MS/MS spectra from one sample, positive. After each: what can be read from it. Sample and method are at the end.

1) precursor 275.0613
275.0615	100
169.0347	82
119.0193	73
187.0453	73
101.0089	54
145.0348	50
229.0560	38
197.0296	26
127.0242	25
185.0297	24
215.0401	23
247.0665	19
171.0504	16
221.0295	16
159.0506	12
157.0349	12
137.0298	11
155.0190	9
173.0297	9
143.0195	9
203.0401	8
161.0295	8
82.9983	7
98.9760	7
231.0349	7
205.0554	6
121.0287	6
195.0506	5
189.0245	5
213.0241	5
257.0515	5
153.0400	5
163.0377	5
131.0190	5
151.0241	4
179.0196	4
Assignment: Neutral losses: CO to 247.0665, CH2O2 to 229.0560, 3 H2O to 221.0295, C2H4O2 to 215.0401. No confident formula. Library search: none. CE 27.5.

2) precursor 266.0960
118.0324	100	C4H8NOS+
75.9859	52	CH2NOS+
105.0122	7	C2H5N2OS+
266.0956	6	precursor
224.0489	5	C9H10N3O2S+ loss of C3H6
119.0605	3
147.0586	3
Assignment: Tentative composition C12H16N3O2S+. CE 27.5.

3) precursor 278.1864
94.0657	100	C6H8N+
222.1238	27	C11H16N3O2+ loss of C4H8
179.1181	21	C10H15N2O+ loss of C5H9NO
86.0607	18	C4H8NO+
57.0708	9	C4H9+
120.0450	7	C7H6NO+
103.0871	5	C4H11N2O+
92.0501	3
60.0816	2
61.0404	2
149.0240	2
205.0977	2
Assignment: Tentative composition C15H24N3O2+. CE 27.5.
Possible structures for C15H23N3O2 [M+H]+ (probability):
  1-(tert-butylcarbamoyl)-3-phenyl-1-propan-2-ylurea, CC(C)N(C(=O)Nc1ccccc1)C(=O)NC(C)(C)C (0.21)
  CCCN(C(=O)Nc1ccccc1)C(=O)NC(C)(C)C (in silico) (0.04)
  other (0.75)

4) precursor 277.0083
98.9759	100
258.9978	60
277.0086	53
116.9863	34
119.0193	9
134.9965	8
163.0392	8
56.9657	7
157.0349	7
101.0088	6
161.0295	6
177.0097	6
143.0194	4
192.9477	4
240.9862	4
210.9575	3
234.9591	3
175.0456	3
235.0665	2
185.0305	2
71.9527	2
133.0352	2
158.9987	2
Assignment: Probably not a sample metabolite as such: calcium adduct ion, CaC4H13O11+. CE 27.5.

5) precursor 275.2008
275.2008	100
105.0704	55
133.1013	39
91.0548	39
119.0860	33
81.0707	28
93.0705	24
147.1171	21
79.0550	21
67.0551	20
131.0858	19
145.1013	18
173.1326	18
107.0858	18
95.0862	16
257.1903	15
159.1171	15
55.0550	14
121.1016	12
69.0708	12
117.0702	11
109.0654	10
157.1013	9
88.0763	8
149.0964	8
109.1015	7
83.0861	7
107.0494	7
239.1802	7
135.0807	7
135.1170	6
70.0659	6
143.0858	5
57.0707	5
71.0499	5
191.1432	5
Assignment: Neutral losses: H2O to 257.1903, 2 H2O to 239.1802. By mass alone: 173.1326 C13H17+, 159.1171 C12H15+, 157.1013 C12H13+, 149.0964 C10H13O+, 147.1171 C11H15+, 145.1013 C11H13+, 143.0858 C11H11+, 135.1170 C10H15+, 135.0807 C9H11O+, 133.1013 C10H13+, 131.0858 C10H11+, 121.1016 C9H13+, 119.0860 C9H11+, 117.0702 C9H9+, 109.1015 C8H13+, 109.0654 C7H9O+, 107.0858 C8H11+, 107.0494 C7H7O+, 105.0704 C8H9+, 95.0862 C7H11+, 93.0705 C7H9+, 91.0548 C7H7+, 83.0861 C6H11+. No confident formula. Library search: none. CE 27.5.

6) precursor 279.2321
95.0862	100	C7H11+
81.0706	98	C6H9+
149.0235	73
121.1016	66	C9H13+
93.0705	59	C7H9+
107.0860	50	C8H11+
109.1017	50	C8H13+
67.0551	42	C5H7+
135.1171	41	C10H15+
279.2324	39	precursor
123.1172	39	C9H15+
69.0707	27	C5H9+
163.1484	27	C12H19+
125.0964	26	C8H13O+
79.0550	25	C6H7+
55.0552	23	C4H7+
111.0808	22	C7H11O+
243.2112	21	C18H27+ loss of 2 H2O
97.1018	19	C7H13+
261.2214	19	C18H29O+ loss of H2O
105.0703	17	C8H9+
97.0655	17	C6H9O+
119.0857	16	C9H11+
147.1172	16	C11H15+
133.1013	15	C10H13+
149.1326	15	C11H17+
161.1328	14	C12H17+
57.0708	13	C4H9+
91.0549	12	C7H7+
71.0501	11	C4H7O+
83.0862	10	C6H11+
173.1330	8
159.1170	8
203.1796	8	C15H23+ loss of C3H8O2
151.1118	7	C10H15O+
145.1011	7	C11H13+
Assignment: Tentatively the lipid FA 18:2;O (C18H32O3, [M+H-H2O]+). CE 27.5.

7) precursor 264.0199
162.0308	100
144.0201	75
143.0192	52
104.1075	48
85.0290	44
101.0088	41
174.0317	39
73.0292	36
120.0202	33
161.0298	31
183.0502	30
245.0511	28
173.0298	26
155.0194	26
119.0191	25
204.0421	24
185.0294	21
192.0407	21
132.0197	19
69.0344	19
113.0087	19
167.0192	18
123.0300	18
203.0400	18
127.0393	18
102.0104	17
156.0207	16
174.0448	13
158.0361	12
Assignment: No confident formula. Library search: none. CE 27.5.

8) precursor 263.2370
81.0705	100	C6H9+
95.0861	87	C7H11+
67.0550	86	C5H7+
263.2370	68	precursor
109.1016	45	C8H13+
245.2266	30	C18H29+ loss of H2O
93.0704	24	C7H9+
79.0549	19	C6H7+
91.0548	19	C7H7+
123.1170	19	C9H15+
133.1012	16	C10H13+
121.1013	16	C9H13+
69.0706	15	C5H9+
107.0859	15	C8H11+
55.0551	15	C4H7+
83.0861	15	C6H11+
147.1167	13	C11H15+
119.0859	13	C9H11+
105.0702	12	C8H9+
135.1167	10	C10H15+
161.1321	10	C12H17+
57.0708	10	C4H9+
149.1325	10	C11H17+
137.1327	10	C10H17+
165.1638	9	C12H21+ loss of C6H10O
163.1480	8	C12H19+
175.1484	8	C13H19+ loss of C5H12O
71.0863	8	C5H11+
151.1483	7	C11H19+
97.0654	7	C6H9O+
97.1018	7	C7H13+
99.0810	6	C6H11O+
85.0653	4	C5H9O+
111.0806	4
189.1634	4
179.1795	3
Assignment: Ion formula C18H31O+; adduct and structure open. Class: Fatty Acyls. CE 27.5.

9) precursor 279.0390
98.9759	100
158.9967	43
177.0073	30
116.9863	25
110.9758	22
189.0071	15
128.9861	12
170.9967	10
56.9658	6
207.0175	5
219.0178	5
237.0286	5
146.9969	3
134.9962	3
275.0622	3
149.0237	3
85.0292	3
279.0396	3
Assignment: Probably not a sample metabolite as such: calcium adduct ion, CaC8H15O8+. CE 27.5.

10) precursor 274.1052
187.0368	100	C9H8NaO3+ loss of C4H9NO
274.1052	96	precursor
215.0315	10	C10H8NaO4+ loss of C3H9N
85.0290	4	C4H5O2+
171.0419	3
Assignment: Tentative composition C13H17NNaO4+. CE 27.5.

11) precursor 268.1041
136.0619	100	C5H6N5+
268.1040	4	precursor
Assignment: Ion C10H14N5O4+, likely [M+H]+ of C10H13N5O4; structure open. CE 27.5.
Possible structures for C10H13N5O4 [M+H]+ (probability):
  2-(hydroxymethyl)-5-(2-imino-1H-purin-9-yl)oxolane-3,4-diol, N=c1nc2c(c[nH]1)ncn2C1OC(CO)C(O)C1O (0.26)
  Adenosine, Nc1ncnc2c1ncn2C1OC(CO)C(O)C1O (0.07)
  2-(hydroxymethyl)-5-(6-imino-7H-purin-1-yl)oxolane-3,4-diol, N=c1c2[nH]cnc2ncn1C1OC(CO)C(O)C1O (0.04)
  other (0.63)

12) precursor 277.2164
149.0235	100
277.2163	34	precursor
93.0705	23	C7H9+
57.0708	19	C4H9+
79.0550	17	C6H7+
81.0706	16	C6H9+
55.0552	14	C4H7+
67.0551	14	C5H7+
91.0549	14	C7H7+
105.0704	13	C8H9+
133.1015	13	C10H13+
119.0859	12	C9H11+
139.0393	11
69.0707	11	C5H9+
147.1170	11	C11H15+
107.0859	10	C8H11+
121.1015	10	C9H13+
95.0862	10	C7H11+
217.1954	9	C16H25+ loss of C2H4O2
175.0758	9
203.0706	7
233.0810	6
121.0287	6	C7H5O2+
259.2059	6	C18H27O+ loss of H2O
149.1328	5	C11H17+
109.1016	5	C8H13+
207.1378	5	C13H19O2+ loss of C5H10
97.0655	5	C6H9O+
241.1949	5	C18H25+ loss of 2 H2O
131.0859	4	C10H11+
135.1170	4	C10H15+
161.1329	4	C12H17+
129.0702	4
235.1699	4
175.1118	4
161.0594	3
Assignment: Ion formula C18H29O2+; adduct and structure open. CE 27.5.

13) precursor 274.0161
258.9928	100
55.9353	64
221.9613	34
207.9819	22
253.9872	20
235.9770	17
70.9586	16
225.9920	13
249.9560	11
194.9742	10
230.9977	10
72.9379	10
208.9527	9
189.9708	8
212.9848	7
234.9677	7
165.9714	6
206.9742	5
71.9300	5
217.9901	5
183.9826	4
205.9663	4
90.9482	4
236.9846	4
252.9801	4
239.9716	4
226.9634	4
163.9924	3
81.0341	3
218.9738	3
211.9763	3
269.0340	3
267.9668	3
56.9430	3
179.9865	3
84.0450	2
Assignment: Reads as inorganic or metal-containing ion. CE 27.5.

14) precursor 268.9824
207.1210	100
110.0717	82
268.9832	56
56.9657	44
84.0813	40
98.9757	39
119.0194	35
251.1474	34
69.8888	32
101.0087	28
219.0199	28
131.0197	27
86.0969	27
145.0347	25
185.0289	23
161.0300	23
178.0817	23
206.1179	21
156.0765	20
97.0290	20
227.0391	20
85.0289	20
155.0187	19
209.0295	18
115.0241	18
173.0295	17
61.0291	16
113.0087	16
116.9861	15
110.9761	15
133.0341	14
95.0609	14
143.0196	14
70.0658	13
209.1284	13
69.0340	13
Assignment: No confident formula. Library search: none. CE 27.5.

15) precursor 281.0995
136.0619	100	C5H6N5+
162.0412	54	C6H4N5O+
281.0997	9	precursor
120.0659	6	C4H10NO3+
119.0355	5	C5H3N4+
137.0460	2
Assignment: [M+H]+ of C10H12N6O4; best candidate, uncertain: 3-hydroxy-2-(7H-purin-6-ylcarbamoylamino)butanoic acid, CC(O)C(NC(=O)Nc1ncnc2nc[nH]c12)C(=O)O. CE 27.5.
Possible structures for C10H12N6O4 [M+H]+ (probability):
  3-hydroxy-2-(7H-purin-6-ylcarbamoylamino)butanoic acid, CC(O)C(NC(=O)Nc1ncnc2nc[nH]c12)C(=O)O (0.66)
  other (0.34)

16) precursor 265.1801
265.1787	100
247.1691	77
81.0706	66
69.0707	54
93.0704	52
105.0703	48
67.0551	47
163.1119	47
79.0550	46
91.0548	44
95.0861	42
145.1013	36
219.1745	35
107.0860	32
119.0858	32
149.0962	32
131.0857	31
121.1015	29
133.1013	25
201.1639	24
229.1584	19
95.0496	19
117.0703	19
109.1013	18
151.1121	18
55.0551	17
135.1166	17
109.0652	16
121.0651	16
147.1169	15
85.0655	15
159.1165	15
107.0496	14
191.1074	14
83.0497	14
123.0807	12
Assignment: Neutral losses: H2O to 247.1691, 2 H2O to 229.1584, CH2O2 to 219.1745, CH2O2 + H2O to 201.1639. By mass alone: 163.1119 C11H15O+, 151.1121 C10H15O+, 149.0962 C10H13O+, 147.1169 C11H15+, 145.1013 C11H13+, 133.1013 C10H13+, 131.0857 C10H11+, 123.0807 C8H11O+, 121.1015 C9H13+, 121.0651 C8H9O+, 119.0858 C9H11+, 117.0703 C9H9+, 109.1013 C8H13+, 109.0652 C7H9O+, 107.0860 C8H11+, 107.0496 C7H7O+, 105.0703 C8H9+, 95.0861 C7H11+, 95.0496 C6H7O+, 93.0704 C7H9+, 91.0548 C7H7+, 85.0655 C5H9O+, 83.0497 C5H7O+. No confident formula. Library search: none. CE 27.5.

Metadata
Study organism: Adiantum capillus-veneris
Acquired on: Q Exactive
Dataset: Reference metabolome of Adiantum capillus-veneris, several tissues, redundant spectra removed
